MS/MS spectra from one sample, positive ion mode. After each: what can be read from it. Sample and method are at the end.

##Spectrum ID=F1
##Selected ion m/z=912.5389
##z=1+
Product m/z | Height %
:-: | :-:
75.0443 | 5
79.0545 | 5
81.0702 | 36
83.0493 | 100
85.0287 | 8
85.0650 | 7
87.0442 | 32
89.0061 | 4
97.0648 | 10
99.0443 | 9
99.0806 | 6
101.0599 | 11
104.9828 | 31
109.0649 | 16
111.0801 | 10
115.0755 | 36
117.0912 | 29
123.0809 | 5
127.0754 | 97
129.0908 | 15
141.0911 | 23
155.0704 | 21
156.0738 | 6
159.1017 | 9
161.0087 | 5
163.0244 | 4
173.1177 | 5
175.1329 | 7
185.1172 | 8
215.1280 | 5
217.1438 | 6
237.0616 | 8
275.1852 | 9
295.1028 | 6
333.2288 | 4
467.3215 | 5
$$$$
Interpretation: Low-mass fragments fit 159.1017 C8H15O3+, 155.0704 C8H11O3+, 141.0911 C8H13O2+, 129.0908 C7H13O2+, 127.0754 C7H11O2+, 117.0912 C6H13O2+, 115.0755 C6H11O2+, 111.0801 C7H11O+, 109.0649 C7H9O+, 101.0599 C5H9O2+, 99.0806 C6H11O+, 99.0443 C5H7O2+, 97.0648 C6H9O+, 87.0442 C4H7O2+, 85.0650 C5H9O+, 85.0287 C4H5O2+, 83.0493 C5H7O+, 81.0702 C6H9+, 79.0545 C6H7+. No confident formula. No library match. Elutes at 597 s.

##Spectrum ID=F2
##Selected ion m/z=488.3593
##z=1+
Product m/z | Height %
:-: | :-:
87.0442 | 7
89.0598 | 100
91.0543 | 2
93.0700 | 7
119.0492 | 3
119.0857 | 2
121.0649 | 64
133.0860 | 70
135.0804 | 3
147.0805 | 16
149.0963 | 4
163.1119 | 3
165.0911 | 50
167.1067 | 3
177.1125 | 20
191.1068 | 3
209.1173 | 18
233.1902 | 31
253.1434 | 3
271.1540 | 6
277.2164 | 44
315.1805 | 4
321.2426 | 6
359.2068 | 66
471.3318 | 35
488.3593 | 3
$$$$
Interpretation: [M+NH4]+ of C26H46O7, probably CC(C)(C)CC(C)(C)c1ccc(OCCOCCOCCOCCOCCOCCO)cc1. Likely class: Benzene and substituted derivatives. Confidence 0.78. Elutes at 625 s.
Assigned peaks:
- 87.0442 C4H7O2+
- 93.0700 C7H9+
- 121.0649 C8H9O+
- 147.0805 C10H11O+
- 149.0963 C10H13O+
- 165.0911 C10H13O2+
- 209.1173 C12H17O3+
- 233.1902 C16H25O+ (*CCOc1ccc(C(C)(C)CC(C)(C)C)cc1)
- 271.1540 C14H23O5+
- 315.1805 C16H27O6+
- 359.2068 C18H31O7+ (*c1ccc(OCCOCCOCCOCCOCCOCCO)cc1)
- 471.3318 C26H47O7+
- 488.3593 C26H50NO7+ (precursor)
Candidates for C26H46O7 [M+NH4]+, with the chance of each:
- CC(C)(C)CC(C)(C)c1ccc(OCCOCCOCCOCCOCCOCCO)cc1 0.78
- something else 0.22

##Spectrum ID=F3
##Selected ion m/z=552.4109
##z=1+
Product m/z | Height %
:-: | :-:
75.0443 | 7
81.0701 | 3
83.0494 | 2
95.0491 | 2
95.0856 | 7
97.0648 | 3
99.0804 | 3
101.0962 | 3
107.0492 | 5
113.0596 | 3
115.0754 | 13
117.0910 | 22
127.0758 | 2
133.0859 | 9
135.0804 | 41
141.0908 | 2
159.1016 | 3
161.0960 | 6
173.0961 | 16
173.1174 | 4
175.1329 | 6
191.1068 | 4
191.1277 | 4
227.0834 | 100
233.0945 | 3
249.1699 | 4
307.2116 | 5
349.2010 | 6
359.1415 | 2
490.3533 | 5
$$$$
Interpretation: Low-mass fragments fit 135.0804 C9H11O+, 133.0859 C6H13O3+, 117.0910 C6H13O2+, 115.0754 C6H11O2+, 95.0856 C7H11+, 75.0443 C3H7O2+. No confident formula. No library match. Elutes at 615 s.

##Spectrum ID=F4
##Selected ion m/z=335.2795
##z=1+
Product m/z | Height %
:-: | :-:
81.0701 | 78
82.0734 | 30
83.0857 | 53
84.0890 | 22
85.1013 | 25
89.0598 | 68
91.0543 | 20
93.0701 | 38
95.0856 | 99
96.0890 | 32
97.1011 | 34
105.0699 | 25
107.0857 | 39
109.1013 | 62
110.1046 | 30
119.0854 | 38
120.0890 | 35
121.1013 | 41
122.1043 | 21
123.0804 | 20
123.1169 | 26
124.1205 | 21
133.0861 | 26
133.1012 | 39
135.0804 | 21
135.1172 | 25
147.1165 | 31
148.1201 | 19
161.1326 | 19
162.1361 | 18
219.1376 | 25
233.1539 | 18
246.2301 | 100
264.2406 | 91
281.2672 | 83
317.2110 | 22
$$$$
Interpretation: Ion C18H39O5+, likely [M+H]+ of C18H38O5; structure open. Likely class: Organooxygen compounds. A better scan would help confirm this. Confidence 0.92. Elutes at 624 s.
Assigned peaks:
- 81.0701 C6H9+
- 83.0857 C6H11+
- 85.1013 C6H13+
- 91.0543 C7H7+
- 93.0701 C7H9+
- 95.0856 C7H11+
- 97.1011 C7H13+
- 105.0699 C8H9+
- 107.0857 C8H11+
- 109.1013 C8H13+
- 119.0854 C9H11+
- 121.1013 C9H13+
- 123.0804 C8H11O+
- 123.1169 C9H15+
- 133.1012 C10H13+
- 135.0804 C9H11O+
- 135.1172 C10H15+
- 147.1165 C11H15+
- 161.1326 C12H17+
Candidates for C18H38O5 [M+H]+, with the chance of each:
- 2-[2-[2-(2-decoxyethoxy)ethoxy]ethoxy]ethanol, CCCCCCCCCCOCCOCCOCCOCCO 0.30
- 2-[2-[2-[2-(3-methylnonoxy)ethoxy]ethoxy]ethoxy]ethanol, CCCCCCC(C)CCOCCOCCOCCOCCO 0.07
- 2-[2-[2-[2-(8-methylnonoxy)ethoxy]ethoxy]ethoxy]ethanol, CC(C)CCCCCCCOCCOCCOCCOCCO 0.05
- 2-[2-[2-[2-(7-methylnonoxy)ethoxy]ethoxy]ethoxy]ethanol, CCC(C)CCCCCCOCCOCCOCCOCCO 0.03
- something else 0.55

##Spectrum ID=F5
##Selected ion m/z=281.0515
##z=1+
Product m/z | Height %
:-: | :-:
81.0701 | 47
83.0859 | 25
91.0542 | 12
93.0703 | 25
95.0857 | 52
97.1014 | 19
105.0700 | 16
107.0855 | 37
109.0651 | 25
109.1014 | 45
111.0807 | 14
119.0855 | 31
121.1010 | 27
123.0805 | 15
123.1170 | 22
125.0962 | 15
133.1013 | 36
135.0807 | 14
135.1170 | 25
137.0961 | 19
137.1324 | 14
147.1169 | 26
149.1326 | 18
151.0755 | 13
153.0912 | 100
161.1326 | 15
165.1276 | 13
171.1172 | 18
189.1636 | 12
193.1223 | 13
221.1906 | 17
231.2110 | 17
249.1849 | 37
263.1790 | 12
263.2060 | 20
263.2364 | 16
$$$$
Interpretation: Low-mass fragments fit 91.0542 C7H7+. No confident formula. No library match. Elutes at 632 s.

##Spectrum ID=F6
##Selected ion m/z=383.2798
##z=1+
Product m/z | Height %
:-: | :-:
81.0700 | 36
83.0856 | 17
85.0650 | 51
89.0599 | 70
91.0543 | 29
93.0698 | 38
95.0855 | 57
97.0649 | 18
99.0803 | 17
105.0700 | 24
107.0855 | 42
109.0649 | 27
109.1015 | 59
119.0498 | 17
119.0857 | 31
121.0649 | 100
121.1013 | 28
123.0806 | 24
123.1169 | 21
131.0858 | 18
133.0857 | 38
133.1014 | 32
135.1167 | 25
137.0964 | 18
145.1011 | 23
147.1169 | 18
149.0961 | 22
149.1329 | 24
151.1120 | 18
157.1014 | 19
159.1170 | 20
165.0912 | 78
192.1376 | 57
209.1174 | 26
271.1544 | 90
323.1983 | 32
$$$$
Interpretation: Ion C22H39O5+, likely [M+H]+ of C22H38O5; structure open. Confidence 0.85. Elutes at 628 s.
Assigned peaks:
- 81.0700 C6H9+
- 83.0856 C6H11+
- 85.0650 C5H9O+
- 91.0543 C7H7+
- 93.0698 C7H9+
- 95.0855 C7H11+
- 97.0649 C6H9O+
- 99.0803 C6H11O+
- 105.0700 C8H9+
- 107.0855 C8H11+
- 109.0649 C7H9O+
- 109.1015 C8H13+
- 119.0498 C8H7O+
- 119.0857 C9H11+
- 121.0649 C8H9O+
- 121.1013 C9H13+
- 123.0806 C8H11O+
- 123.1169 C9H15+
- 131.0858 C10H11+
- 133.1014 C10H13+
- 135.1167 C10H15+
- 137.0964 C9H13O+
- 145.1011 C11H13+
- 147.1169 C11H15+
- 149.0961 C10H13O+
- 149.1329 C11H17+
- 151.1120 C10H15O+
- 157.1014 C12H13+
- 159.1170 C12H15+
- 165.0912 C10H13O2+
- 209.1174 C12H17O3+
- 271.1544 C14H23O5+
Candidates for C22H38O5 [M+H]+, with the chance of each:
- misoprostol, CCCCC(C)(O)CC=CC1C(O)CC(=O)C1CCCCCCC(=O)OC 0.16
- something else 0.84

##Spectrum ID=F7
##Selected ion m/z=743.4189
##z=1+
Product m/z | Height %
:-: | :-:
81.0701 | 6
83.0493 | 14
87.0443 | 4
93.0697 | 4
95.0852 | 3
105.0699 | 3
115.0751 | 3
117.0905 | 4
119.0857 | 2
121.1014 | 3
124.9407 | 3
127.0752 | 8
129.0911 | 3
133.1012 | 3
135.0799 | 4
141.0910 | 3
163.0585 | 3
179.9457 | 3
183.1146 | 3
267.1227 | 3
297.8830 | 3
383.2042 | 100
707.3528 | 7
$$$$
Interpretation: [2M+Na]+ of C18H32O7; a weak lead is Tributyl citrate, CCCCOC(=O)CC(O)(CC(=O)OCCCC)C(=O)OCCCC or something close to it. Another ion of the same compound would help confirm this. Confidence 0.61. Elutes at 634 s.
Assigned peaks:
- 81.0701 C6H9+
- 83.0493 C5H7O+
- 127.0752 C7H11O2+
- 383.2042 C18H32NaO7+

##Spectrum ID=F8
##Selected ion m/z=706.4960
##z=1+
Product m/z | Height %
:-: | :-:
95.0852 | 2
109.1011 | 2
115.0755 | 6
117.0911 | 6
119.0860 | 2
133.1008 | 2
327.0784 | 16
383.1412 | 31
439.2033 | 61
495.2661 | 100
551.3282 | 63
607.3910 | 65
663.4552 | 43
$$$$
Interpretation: Low-mass fragments fit 117.0911 C6H13O2+, 115.0755 C6H11O2+. No confident formula. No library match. Elutes at 667 s.

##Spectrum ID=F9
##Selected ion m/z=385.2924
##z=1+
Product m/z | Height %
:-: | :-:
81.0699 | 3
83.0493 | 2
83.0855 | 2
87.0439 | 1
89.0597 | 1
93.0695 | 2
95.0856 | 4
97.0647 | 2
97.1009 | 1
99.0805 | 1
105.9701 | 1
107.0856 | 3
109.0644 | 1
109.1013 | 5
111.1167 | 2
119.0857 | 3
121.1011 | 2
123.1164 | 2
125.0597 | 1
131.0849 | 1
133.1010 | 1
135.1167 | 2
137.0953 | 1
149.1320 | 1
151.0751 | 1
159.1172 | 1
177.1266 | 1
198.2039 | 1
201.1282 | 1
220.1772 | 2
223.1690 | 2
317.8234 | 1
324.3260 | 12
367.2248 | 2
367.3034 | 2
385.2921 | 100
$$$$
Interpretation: Ion formula C20H42NaO5+; adduct and structure open. Likely class: Organooxygen compounds. Another ion of the same compound would help confirm this. Confidence 0.93. Elutes at 657 s.
Assigned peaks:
- 81.0699 C6H9+
- 83.0493 C5H7O+
- 83.0855 C6H11+
- 87.0439 C4H7O2+
- 93.0695 C7H9+
- 95.0856 C7H11+
- 97.0647 C6H9O+
- 97.1009 C7H13+
- 99.0805 C6H11O+
- 107.0856 C8H11+
- 109.0644 C7H9O+
- 109.1013 C8H13+
- 111.1167 C8H15+
- 119.0857 C9H11+
- 121.1011 C9H13+
- 123.1164 C9H15+
- 125.0597 C7H9O2+
- 131.0849 C10H11+
- 133.1010 C10H13+
- 135.1167 C10H15+
- 137.0953 C9H13O+
- 149.1320 C11H17+
- 159.1172 C12H15+
- 177.1266 C12H17O+
- 385.2921 C20H42NaO5+ (precursor)

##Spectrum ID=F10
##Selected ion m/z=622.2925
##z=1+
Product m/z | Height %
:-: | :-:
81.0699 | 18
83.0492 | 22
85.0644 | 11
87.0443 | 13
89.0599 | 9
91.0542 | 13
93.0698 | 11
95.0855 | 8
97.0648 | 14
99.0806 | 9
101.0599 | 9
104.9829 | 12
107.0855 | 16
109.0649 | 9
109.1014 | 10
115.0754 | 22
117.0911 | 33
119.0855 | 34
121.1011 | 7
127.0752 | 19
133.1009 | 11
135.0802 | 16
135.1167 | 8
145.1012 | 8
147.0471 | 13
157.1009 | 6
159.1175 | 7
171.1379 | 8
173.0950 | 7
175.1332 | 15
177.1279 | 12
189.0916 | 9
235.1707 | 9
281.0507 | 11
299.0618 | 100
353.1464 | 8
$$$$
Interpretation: Low-mass fragments fit 171.1379 C10H19O2+, 157.1009 C12H13+, 145.1012 C11H13+, 135.1167 C10H15+, 135.0802 C9H11O+, 133.1009 C10H13+, 127.0752 C7H11O2+, 121.1011 C9H13+, 119.0855 C9H11+, 117.0911 C6H13O2+, 115.0754 C6H11O2+, 109.1014 C8H13+, 109.0649 C7H9O+, 107.0855 C8H11+, 101.0599 C5H9O2+, 99.0806 C6H11O+, 97.0648 C6H9O+, 95.0855 C7H11+, 93.0698 C7H9+, 91.0542 C7H7+, 89.0599 C4H9O2+, 87.0443 C4H7O2+, 85.0644 C5H9O+, 83.0492 C5H7O+, 81.0699 C6H9+. No confident formula. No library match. Elutes at 655 s.

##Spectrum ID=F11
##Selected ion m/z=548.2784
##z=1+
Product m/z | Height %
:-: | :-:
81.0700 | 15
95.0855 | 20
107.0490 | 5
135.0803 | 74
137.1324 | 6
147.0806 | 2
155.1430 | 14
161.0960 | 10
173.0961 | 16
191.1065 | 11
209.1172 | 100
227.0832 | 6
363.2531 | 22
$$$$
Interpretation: Low-mass fragments fit 155.1430 C10H19O+, 137.1324 C10H17+, 135.0803 C9H11O+, 107.0490 C7H7O+, 95.0855 C7H11+, 81.0700 C6H9+. Formula candidates: C29H43NO7P+ (score 0.17, explains 98%). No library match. Elutes at 608 s.

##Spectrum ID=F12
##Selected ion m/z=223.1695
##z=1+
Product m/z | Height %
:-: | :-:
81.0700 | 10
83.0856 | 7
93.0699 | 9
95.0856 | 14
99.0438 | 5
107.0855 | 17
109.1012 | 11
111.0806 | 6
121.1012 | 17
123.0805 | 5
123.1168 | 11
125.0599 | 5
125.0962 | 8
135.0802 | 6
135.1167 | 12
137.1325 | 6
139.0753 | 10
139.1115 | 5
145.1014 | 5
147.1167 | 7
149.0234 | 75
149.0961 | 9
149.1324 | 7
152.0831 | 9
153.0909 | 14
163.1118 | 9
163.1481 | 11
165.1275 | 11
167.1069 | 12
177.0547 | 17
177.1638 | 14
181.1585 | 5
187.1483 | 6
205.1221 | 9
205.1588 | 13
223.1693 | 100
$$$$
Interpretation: Ion formula C14H23O2+; adduct and structure open. Confidence 1.00. Elutes at 606 s.
Assigned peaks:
- 81.0700 C6H9+
- 83.0856 C6H11+
- 93.0699 C7H9+
- 95.0856 C7H11+
- 99.0438 C5H7O2+
- 107.0855 C8H11+
- 109.1012 C8H13+
- 111.0806 C7H11O+
- 121.1012 C9H13+
- 123.0805 C8H11O+
- 123.1168 C9H15+
- 125.0599 C7H9O2+
- 125.0962 C8H13O+
- 135.0802 C9H11O+
- 135.1167 C10H15+
- 137.1325 C10H17+
- 139.0753 C8H11O2+
- 139.1115 C9H15O+
- 145.1014 C11H13+
- 147.1167 C11H15+
- 149.0961 C10H13O+
- 149.1324 C11H17+
- 152.0831 C9H12O2+•
- 153.0909 C9H13O2+
- 163.1118 C11H15O+
- 163.1481 C12H19+
- 165.1275 C11H17O+
- 167.1069 C10H15O2+
- 177.1638 C13H21+
- 181.1585 C12H21O+
- 187.1483 C14H19+
- 205.1588 C14H21O+
- 223.1693 C14H23O2+ (precursor)

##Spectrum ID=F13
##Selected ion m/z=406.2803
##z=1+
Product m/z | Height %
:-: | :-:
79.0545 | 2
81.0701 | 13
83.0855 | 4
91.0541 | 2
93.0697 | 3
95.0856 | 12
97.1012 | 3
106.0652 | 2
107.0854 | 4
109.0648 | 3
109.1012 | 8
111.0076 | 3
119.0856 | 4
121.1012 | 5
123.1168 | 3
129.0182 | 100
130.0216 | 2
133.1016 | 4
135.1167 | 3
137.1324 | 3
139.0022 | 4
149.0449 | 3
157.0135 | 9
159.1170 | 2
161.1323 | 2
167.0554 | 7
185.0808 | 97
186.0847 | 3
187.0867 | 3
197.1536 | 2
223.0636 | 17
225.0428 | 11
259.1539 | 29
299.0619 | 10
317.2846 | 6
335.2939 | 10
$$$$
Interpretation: [M+NH4]+ of C20H36O7; a weak lead is CCCCCCOC(=O)C(O)(CC(=O)OCCCC)CC(=O)OCCCC or something close to it. Likely class: Carboxylic acids and derivatives. Confidence 0.52. Elutes at 633 s.
Assigned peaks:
- 81.0701 C6H9+
- 95.0856 C7H11+
- 109.1012 C8H13+
- 121.1012 C9H13+
- 129.0182 C5H5O4+
- 157.0135 C6H5O5+
- 167.0554 C5H11O6+
- 185.0808 C9H13O4+
- 259.1539 C13H23O5+
Candidates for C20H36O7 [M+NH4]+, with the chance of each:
- CCCCCCOC(=O)C(O)(CC(=O)OCCCC)CC(=O)OCCCC 0.25
- CCCCCCOC(=O)CC(O)(CC(=O)OCCCC)C(=O)OCCCC (in silico) 0.10
- something else 0.65

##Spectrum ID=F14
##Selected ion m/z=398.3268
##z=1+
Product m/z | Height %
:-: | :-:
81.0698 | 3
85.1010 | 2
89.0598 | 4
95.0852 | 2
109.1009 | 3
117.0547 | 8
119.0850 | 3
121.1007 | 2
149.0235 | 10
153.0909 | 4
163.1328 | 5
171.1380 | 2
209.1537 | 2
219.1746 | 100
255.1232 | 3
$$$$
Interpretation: Ion formula probably C23H44NO4+. This spectrum alone may not be enough to confirm it. Much of the strong signal is not assigned to this ion. Elutes at 659 s.

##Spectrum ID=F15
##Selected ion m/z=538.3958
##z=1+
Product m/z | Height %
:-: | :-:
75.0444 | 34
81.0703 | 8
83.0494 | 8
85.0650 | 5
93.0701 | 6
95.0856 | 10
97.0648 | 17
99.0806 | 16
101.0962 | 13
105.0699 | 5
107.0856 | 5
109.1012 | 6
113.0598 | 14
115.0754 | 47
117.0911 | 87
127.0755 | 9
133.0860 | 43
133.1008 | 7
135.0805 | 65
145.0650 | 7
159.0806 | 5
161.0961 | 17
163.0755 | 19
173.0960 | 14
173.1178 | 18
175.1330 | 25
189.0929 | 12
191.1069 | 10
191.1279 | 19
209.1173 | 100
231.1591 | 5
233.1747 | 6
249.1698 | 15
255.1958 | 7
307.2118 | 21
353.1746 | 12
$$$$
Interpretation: Ion C27H56NO9+, likely [M+NH4]+ of C27H52O9; structure open. Confidence 0.89. Elutes at 601 s.
Assigned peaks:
- 75.0444 C3H7O2+
- 81.0703 C6H9+
- 83.0494 C5H7O+
- 85.0650 C5H9O+
- 93.0701 C7H9+
- 95.0856 C7H11+
- 97.0648 C6H9O+
- 99.0806 C6H11O+
- 101.0962 C6H13O+
- 105.0699 C8H9+
- 107.0856 C8H11+
- 109.1012 C8H13+
- 113.0598 C6H9O2+
- 115.0754 C6H11O2+
- 117.0911 C6H13O2+
- 127.0755 C7H11O2+
- 133.0860 C6H13O3+
- 133.1008 C10H13+
- 135.0805 C9H11O+
- 145.0650 C10H9O+
- 159.0806 C11H11O+
- 161.0961 C11H13O+
- 163.0755 C10H11O2+
- 173.0960 C12H13O+
- 173.1178 C9H17O3+
- 175.1330 C9H19O3+
- 191.1069 C12H15O2+
- 191.1279 C9H19O4+
- 209.1173 C12H17O3+
- 231.1591 C12H23O4+
- 233.1747 C12H25O4+
- 249.1698 C12H25O5+
- 255.1958 C15H27O3+
- 307.2118 C15H31O6+

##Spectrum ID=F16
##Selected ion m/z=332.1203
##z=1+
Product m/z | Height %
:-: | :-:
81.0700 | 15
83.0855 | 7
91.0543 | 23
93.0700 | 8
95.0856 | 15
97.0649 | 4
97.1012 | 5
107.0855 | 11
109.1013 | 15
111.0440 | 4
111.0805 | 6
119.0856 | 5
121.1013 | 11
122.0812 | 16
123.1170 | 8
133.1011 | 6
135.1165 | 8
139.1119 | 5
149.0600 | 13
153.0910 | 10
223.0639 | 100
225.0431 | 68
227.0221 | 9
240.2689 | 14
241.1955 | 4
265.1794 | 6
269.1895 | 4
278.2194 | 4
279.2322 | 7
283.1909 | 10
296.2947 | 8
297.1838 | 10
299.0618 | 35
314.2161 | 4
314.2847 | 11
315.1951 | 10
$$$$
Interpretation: Likely siloxane background ion. Confidence 0.95. Elutes at 599 s.

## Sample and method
Source given for the study: environmental samples
Acquired on: Q Exactive
Preparation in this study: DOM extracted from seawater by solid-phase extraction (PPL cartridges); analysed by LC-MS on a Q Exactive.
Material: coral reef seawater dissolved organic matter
Setting: coral reef
Extract: solid-phase extraction (PPL)
Method: Q Exactive LC-MS
Project: DOM - Curacao Coral Reef
Tags: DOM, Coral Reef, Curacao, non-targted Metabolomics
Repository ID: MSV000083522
